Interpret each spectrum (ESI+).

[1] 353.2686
55.0547 (14.2) [C4H7+] 57.0703 (7.6) [C4H9+] 67.0546 (24.6) [C5H7+] 69.0702 (33.3) [C5H9+] 71.0494 (100.0) [C4H7O+] 71.0858 (8.3) [C5H11+] 79.0543 (9.2) [C6H7+] 81.0700 (24.1) [C6H9+] 83.0856 (26.9) [C6H11+] 93.0699 (16.7) [C7H9+] 95.0855 (29.7) [C7H11+] 97.1012 (17.6) [C7H13+] 99.0804 (6.7) [C6H11O+] 107.0854 (12.2) [C8H11+] 109.1011 (31.2) [C8H13+] 111.0803 (3.9) 111.1167 (7.6) [C8H15+] 121.1011 (34.5) [C9H13+] 123.1167 (6.8) [C9H15+] 135.1167 (22.5) [C10H15+] 149.1324 (7.1) [C11H17+] 191.1793 (9.2) [C14H23+] 209.1899 (12.0) [C14H25O+] 353.2686 (65.9) [C21H37O4+ precursor]
What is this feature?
Best ion formula, uncertain: C21H37O4+. Retention time: 8.4 min.

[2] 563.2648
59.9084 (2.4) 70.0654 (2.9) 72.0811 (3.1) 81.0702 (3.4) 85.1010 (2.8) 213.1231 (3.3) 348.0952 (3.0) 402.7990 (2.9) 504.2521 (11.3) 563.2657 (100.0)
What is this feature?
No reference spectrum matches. No formula scored well. Low-mass fragments fit 85.1010 C6H13+, 81.0702 C6H9+, 72.0811 C4H10N+, 70.0654 C4H8N+. Retention time: 8.4 min.

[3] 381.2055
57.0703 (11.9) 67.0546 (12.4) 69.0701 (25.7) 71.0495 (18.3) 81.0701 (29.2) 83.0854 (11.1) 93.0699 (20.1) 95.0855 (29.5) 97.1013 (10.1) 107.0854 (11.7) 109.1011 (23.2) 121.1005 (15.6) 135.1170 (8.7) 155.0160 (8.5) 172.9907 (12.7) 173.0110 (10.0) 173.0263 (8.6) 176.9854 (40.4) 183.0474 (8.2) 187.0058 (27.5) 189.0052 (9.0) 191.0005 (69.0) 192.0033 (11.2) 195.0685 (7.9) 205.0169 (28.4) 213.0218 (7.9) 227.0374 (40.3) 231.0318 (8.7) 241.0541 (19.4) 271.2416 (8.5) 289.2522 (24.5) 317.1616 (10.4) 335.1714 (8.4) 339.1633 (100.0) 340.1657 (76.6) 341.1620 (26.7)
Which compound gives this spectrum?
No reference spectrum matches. No formula scored well. Low-mass fragments fit 135.1170 C10H15+, 121.1005 C9H13+, 109.1011 C8H13+, 107.0854 C8H11+, 97.1013 C7H13+, 95.0855 C7H11+, 93.0699 C7H9+, 83.0854 C6H11+, 81.0701 C6H9+, 71.0495 C4H7O+, 69.0701 C5H9+, 67.0546 C5H7+, 57.0703 C4H9+. Retention time: 8.4 min.

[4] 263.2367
55.0547 (6.4) [C4H7+] 57.0703 (15.1) [C4H9+] 67.0545 (41.0) [C5H7+] 69.0702 (15.3) [C5H9+] 71.0858 (13.6) [C5H11+] 79.0544 (10.9) [C6H7+] 81.0700 (62.8) [C6H9+] 83.0856 (12.3) [C6H11+] 85.1015 (4.8) [C6H13+] 91.0544 (6.0) [C7H7+] 93.0699 (15.4) [C7H9+] 95.0855 (77.8) [C7H11+] 97.0648 (9.3) [C6H9O+] 97.1011 (12.6) [C7H13+] 105.0699 (5.6) [C8H9+] 107.0854 (20.2) [C8H11+] 109.1011 (48.8) [C8H13+] 111.0806 (4.3) [C7H11O+] 116.0708 (4.8) 119.0854 (12.4) [C9H11+] 121.1011 (23.0) [C9H13+] 122.1042 (4.3) 123.1171 (23.0) [C9H15+] 133.1009 (22.8) [C10H13+] 135.1169 (18.3) [C10H15+] 137.1324 (12.6) [C10H17+] 147.1169 (15.0) [C11H15+] 149.1329 (11.3) [C11H17+] 151.1478 (5.2) [C11H19+] 161.1323 (17.0) [C12H17+] 163.1484 (11.7) [C12H19+] 165.1634 (5.7) [C12H21+] 175.1483 (12.2) [C13H19+] 189.1627 (5.1) 245.2263 (64.3) [C18H29+] 263.2367 (100.0) [C18H31O+ precursor]
What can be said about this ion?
The ion is C18H31O+. Likely class: Fatty Acyls. Retention time: 8.3 min.

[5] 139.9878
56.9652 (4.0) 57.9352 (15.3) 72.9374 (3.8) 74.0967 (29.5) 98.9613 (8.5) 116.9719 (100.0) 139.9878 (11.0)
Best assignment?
Reads as inorganic or metal-containing ion. Retention time: 8.4 min.

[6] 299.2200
55.0547 (9.7) [C4H7+] 57.0339 (11.9) [C3H5O+] 57.0703 (95.4) [C4H9+] 67.0545 (15.5) [C5H7+] 69.0702 (19.2) [C5H9+] 71.0494 (60.6) [C4H7O+] 71.0858 (100.0) [C5H11+] 81.0700 (45.0) [C6H9+] 83.0857 (25.1) [C6H11+] 85.1012 (55.2) [C6H13+] 89.0598 (9.9) 95.0855 (60.7) [C7H11+] 97.1013 (15.6) [C7H13+] 99.0804 (7.2) [C6H11O+] 103.0754 (7.7) [C5H11O2+] 109.1011 (25.7) [C8H13+] 123.1166 (11.8) [C9H15+] 127.1118 (3.1) 137.1328 (9.4) [C10H17+] 155.1429 (27.1) [C10H19O+] 183.1747 (5.6) [C12H23O+] 239.2375 (5.6) 257.2442 (18.9) 257.2675 (8.8) 258.2499 (7.2) 299.2214 (41.2) [C17H31O4+ precursor]
Which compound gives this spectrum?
Best ion formula, uncertain: C17H31O4+. Retention time: 8.4 min.

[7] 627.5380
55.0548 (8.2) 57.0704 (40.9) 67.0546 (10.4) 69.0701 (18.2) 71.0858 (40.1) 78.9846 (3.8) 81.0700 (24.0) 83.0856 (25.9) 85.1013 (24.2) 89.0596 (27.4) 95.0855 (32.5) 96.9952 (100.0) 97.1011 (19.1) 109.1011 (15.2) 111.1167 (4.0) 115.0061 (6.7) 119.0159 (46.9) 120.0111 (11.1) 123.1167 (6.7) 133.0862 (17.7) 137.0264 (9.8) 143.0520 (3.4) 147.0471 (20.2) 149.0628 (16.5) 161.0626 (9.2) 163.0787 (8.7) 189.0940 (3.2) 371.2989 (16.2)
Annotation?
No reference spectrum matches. No formula scored well. Low-mass fragments fit 133.0862 C6H13O3+, 123.1167 C9H15+, 109.1011 C8H13+, 97.1011 C7H13+, 95.0855 C7H11+, 89.0596 C4H9O2+, 85.1013 C6H13+, 83.0856 C6H11+, 81.0700 C6H9+, 71.0858 C5H11+, 69.0701 C5H9+, 67.0546 C5H7+, 57.0704 C4H9+, 55.0548 C4H7+. Retention time: 8.4 min.

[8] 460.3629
57.0339 (5.4) [C3H5O+] 57.0703 (7.9) [C4H9+] 67.0546 (3.4) 69.0701 (8.6) [C5H9+] 71.0858 (34.7) [C5H11+] 81.0700 (8.7) [C6H9+] 83.0857 (8.1) [C6H11+] 95.0854 (11.1) [C7H11+] 97.1011 (9.5) [C7H13+] 99.0804 (40.7) [C6H11O+] 109.1011 (8.9) [C8H13+] 111.1168 (4.7) [C8H15+] 113.0961 (3.4) 117.0909 (6.2) [C6H13O2+] 121.1009 (6.7) [C9H13+] 123.1166 (5.8) [C9H15+] 127.1115 (4.4) [C8H15O+] 133.1012 (4.2) [C10H13+] 135.1166 (4.3) [C10H15+] 137.1324 (4.5) [C10H17+] 147.1167 (3.6) 173.1172 (100.0) [C9H17O3+] 174.1205 (5.0) 201.1485 (9.0) [C11H21O3+] 217.1951 (4.4) [C16H25+] 227.0638 (3.4) 235.2061 (3.1) 271.2259 (17.4) [C16H31O3+] 327.2529 (23.4) [C19H35O4+] 425.3258 (48.3) [C25H45O5+] 426.3291 (6.0)
What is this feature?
Best ion formula, uncertain: C25H50NO6+. Retention time: 8.4 min.

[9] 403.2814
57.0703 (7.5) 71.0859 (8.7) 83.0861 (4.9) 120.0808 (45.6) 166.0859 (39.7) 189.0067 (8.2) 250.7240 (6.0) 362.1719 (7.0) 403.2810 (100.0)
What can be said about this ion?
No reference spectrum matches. Ranked ion formulas (unconfirmed): C20H39N2O6+, score 0.09. Low-mass fragments fit 120.0808 C8H10N+, 83.0861 C6H11+, 71.0859 C5H11+, 57.0703 C4H9+. Retention time: 8.3 min.

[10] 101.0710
59.0608 (100.0) [C2H7N2+] 60.0448 (75.1) [C2H6NO+] 101.0710 (5.1) [C4H9N2O+ precursor]
What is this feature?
Best ion formula, uncertain: C4H9N2O+. Retention time: 8.4 min.

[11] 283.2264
55.0547 (31.1) [C4H7+] 57.0339 (28.4) [C3H5O+] 57.0703 (29.3) [C4H9+] 67.0545 (32.8) [C5H7+] 69.0702 (73.4) [C5H9+] 71.0493 (4.6) [C4H7O+] 71.0858 (17.3) [C5H11+] 79.0544 (14.7) [C6H7+] 81.0700 (39.2) [C6H9+] 83.0856 (52.4) [C6H11+] 85.0647 (5.3) [C5H9O+] 85.1013 (10.2) [C6H13+] 93.0699 (26.1) [C7H9+] 95.0855 (45.1) [C7H11+] 97.0648 (14.4) [C6H9O+] 97.1012 (37.0) [C7H13+] 99.0804 (4.2) [C6H11O+] 107.0854 (21.1) [C8H11+] 109.1012 (38.1) [C8H13+] 111.0805 (11.1) [C7H11O+] 111.1168 (11.9) [C8H15+] 115.0753 (2.7) 121.1011 (44.9) [C9H13+] 123.1169 (11.2) [C9H15+] 125.0961 (8.3) [C8H13O+] 135.1168 (34.8) [C10H15+] 139.1116 (8.8) [C9H15O+] 149.1323 (16.8) [C11H17+] 153.1273 (5.6) [C10H17O+] 163.1483 (6.2) [C12H19+] 177.1637 (2.7) 191.1792 (14.6) [C14H23+] 209.1901 (9.5) [C14H25O+] 247.2414 (5.3) 283.2265 (100.0) [C17H31O3+ precursor]
Annotation?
Ion C17H31O3+, likely [M+H-H2O]+ of C17H32O4; structure open. Likely class: Glycerolipids. Retention time: 8.4 min.

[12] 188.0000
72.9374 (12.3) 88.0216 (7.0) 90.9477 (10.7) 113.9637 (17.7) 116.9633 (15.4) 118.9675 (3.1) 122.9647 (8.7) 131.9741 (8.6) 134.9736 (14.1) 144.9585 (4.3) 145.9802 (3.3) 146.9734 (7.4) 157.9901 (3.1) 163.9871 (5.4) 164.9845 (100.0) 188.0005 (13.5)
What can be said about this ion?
Reads as inorganic or metal-containing ion. Retention time: 8.3 min.

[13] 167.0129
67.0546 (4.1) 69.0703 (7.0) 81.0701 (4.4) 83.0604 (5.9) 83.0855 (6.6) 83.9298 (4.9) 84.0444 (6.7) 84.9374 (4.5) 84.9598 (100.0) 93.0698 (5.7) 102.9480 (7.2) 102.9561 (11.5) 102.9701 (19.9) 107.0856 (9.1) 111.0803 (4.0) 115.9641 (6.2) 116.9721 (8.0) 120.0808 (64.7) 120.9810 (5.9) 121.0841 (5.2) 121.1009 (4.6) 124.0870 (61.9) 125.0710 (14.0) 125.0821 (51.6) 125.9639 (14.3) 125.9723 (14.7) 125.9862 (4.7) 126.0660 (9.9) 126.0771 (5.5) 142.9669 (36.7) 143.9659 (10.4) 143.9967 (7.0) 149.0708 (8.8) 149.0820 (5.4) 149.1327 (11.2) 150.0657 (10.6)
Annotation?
Reads as inorganic or metal-containing ion. A better scan would help confirm this. Retention time: 8.3 min.

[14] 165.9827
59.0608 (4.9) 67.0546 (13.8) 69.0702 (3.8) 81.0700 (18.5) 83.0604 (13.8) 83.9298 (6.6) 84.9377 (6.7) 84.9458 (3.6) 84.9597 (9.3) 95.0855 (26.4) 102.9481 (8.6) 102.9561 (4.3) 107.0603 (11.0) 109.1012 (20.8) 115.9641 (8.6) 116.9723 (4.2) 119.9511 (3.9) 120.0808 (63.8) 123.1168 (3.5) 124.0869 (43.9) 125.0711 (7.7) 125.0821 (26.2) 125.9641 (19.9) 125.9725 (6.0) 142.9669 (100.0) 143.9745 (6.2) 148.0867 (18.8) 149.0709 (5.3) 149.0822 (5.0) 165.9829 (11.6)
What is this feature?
Reads as inorganic or metal-containing ion. A better scan would help confirm this. Retention time: 8.3 min.

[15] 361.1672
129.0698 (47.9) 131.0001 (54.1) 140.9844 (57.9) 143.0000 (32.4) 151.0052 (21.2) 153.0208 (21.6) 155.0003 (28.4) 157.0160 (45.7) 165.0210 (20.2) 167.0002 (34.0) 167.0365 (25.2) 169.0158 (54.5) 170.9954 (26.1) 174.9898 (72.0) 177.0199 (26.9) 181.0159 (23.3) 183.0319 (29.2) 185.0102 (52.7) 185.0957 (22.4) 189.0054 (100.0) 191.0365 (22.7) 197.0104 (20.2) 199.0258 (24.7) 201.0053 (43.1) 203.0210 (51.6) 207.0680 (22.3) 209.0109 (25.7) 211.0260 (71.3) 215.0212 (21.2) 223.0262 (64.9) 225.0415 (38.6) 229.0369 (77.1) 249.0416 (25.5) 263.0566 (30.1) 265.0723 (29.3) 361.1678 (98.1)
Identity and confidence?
Reads as metal adduct ion. Retention time: 8.4 min.

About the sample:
Source given for the study: food fermentation metagenome
MS platform: Q Exactive
Preparation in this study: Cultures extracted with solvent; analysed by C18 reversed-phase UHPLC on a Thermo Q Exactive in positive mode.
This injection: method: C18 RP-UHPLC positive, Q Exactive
Dataset: cheese cultures - Jan 2018
